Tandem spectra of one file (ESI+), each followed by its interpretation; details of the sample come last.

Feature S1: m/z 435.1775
# Strong, 40-100%
435.178 [precursor] / 403.151 [C23H24NaO5+ (CH4O lost)]
# Medium, 10-40%
385.141 / 269.042 [C13H10NaO5+]
# Weak, 0-10%
397.324 / 141.178
Call: Tentative composition C24H28NaO6+. (p = 0.86). RT = 8.3 min

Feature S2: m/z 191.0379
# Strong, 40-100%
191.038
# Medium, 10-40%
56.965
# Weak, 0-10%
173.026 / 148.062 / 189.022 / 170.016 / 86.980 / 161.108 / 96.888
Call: Reads as calcium adduct ion (CaC9H11O2+). (p = 0.52). RT = 8.5 min

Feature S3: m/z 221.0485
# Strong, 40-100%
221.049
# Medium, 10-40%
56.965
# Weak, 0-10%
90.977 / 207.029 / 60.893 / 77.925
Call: Reads as inorganic or metal-containing ion. (p = 0.65). RT = 8.2 min

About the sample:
MS platform: Q Exactive
Preparation in this study: Natural product library plates analysed by LC-MS/MS, Q Exactive, positive ionisation mode.
Sample: method: Q Exactive, positive mode; material: natural product library plate
Data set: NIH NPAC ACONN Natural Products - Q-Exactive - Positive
